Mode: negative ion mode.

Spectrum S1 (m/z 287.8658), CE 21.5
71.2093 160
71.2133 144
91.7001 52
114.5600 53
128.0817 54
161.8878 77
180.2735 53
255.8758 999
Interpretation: Likely inorganic or metal-containing ion. This scan alone may not settle the call. Eluted at 25.5 min.

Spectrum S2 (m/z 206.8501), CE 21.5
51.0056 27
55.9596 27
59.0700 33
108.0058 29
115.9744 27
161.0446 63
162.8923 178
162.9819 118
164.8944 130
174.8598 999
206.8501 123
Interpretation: Likely inorganic or metal-containing ion. The spectrum may be mixed. Eluted at 25.6 min.

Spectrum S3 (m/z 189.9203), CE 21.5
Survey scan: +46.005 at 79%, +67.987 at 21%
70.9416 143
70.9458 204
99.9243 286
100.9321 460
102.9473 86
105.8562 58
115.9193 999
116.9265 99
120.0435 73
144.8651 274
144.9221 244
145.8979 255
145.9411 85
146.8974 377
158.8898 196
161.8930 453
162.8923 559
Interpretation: Likely inorganic or metal-containing ion. Eluted at 25.5 min.

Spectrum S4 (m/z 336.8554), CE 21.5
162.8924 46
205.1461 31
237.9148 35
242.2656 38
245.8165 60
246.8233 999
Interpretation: Likely inorganic or metal-containing ion. Eluted at 25.7 min.

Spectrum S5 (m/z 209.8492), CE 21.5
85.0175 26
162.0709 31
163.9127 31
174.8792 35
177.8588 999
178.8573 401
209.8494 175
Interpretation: Likely inorganic or metal-containing ion. Eluted at 25.7 min.

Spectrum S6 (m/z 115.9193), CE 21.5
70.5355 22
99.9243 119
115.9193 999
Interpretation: Likely inorganic or metal-containing ion. This scan alone may not settle the call. Eluted at 25.5 min.

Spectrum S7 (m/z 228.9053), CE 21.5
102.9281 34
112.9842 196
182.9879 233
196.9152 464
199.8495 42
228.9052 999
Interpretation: Likely inorganic or metal-containing ion. Eluted at 25.7 min.

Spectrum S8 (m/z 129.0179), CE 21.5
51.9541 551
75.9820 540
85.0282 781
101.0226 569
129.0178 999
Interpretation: Likely inorganic or metal-containing ion. This scan alone may not settle the call. The spectrum may be mixed. Eluted at 25.5 min.

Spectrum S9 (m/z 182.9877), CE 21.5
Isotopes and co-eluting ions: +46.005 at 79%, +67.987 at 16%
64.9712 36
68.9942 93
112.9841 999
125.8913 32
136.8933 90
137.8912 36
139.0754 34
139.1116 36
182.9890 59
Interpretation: Likely inorganic or metal-containing ion. Eluted at 25.7 min.

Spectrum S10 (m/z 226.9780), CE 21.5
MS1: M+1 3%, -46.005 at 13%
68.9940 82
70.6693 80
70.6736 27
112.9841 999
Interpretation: Likely inorganic or metal-containing ion. This scan alone may not settle the call. Eluted at 25.6 min.

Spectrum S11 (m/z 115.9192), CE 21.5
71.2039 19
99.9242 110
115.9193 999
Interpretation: Likely inorganic or metal-containing ion. This scan alone may not settle the call. Eluted at 25.7 min.

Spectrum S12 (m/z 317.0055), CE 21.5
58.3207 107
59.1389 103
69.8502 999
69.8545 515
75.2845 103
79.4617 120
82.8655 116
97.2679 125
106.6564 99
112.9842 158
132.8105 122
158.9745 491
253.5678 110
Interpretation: Likely inorganic or metal-containing ion. This scan alone may not settle the call. Eluted at 25.5 min.

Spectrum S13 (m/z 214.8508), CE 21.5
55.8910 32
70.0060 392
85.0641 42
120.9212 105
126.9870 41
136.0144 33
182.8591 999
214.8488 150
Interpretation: Likely inorganic or metal-containing ion. This scan alone may not settle the call. The spectrum may be mixed. Eluted at 25.8 min.

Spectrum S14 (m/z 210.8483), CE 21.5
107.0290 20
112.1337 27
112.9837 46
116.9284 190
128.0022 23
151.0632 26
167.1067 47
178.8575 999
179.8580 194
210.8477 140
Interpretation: Likely inorganic or metal-containing ion. The spectrum may be mixed. Eluted at 25.6 min.

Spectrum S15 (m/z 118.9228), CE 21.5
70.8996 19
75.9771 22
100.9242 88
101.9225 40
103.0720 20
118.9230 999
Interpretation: Likely inorganic or metal-containing ion. The spectrum may be mixed. Eluted at 25.8 min.

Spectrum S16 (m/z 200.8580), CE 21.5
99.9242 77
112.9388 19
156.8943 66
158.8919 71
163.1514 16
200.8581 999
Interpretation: Likely inorganic or metal-containing ion. Eluted at 25.8 min.

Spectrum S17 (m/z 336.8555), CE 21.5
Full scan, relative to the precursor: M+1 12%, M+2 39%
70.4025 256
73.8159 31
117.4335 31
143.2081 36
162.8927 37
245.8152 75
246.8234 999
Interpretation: Likely inorganic or metal-containing ion. Eluted at 25.5 min.

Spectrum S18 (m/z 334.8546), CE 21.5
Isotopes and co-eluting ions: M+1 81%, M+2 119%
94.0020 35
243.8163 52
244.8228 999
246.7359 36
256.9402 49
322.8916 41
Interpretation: Likely inorganic or metal-containing ion. Eluted at 25.8 min.

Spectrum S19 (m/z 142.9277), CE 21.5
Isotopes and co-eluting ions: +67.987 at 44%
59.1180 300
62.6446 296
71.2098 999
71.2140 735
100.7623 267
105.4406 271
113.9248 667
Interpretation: Likely inorganic or metal-containing ion. This scan alone may not settle the call. Eluted at 25.7 min.

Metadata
Sample origin: Solanum lycopersicum
Acquired on: Thermo Q Exactive Plus Orbitrap
Run details: extract: isopropanol/chloroform/methanol lipid extraction; treatment: control (no waterlogging); method: C30 reversed phase, negative mode; material: roots; strain: Moneymaker; chromatography: Reversed phase; Thermo Accucore C30 (150 x 2.1mm,2.6um)
Title: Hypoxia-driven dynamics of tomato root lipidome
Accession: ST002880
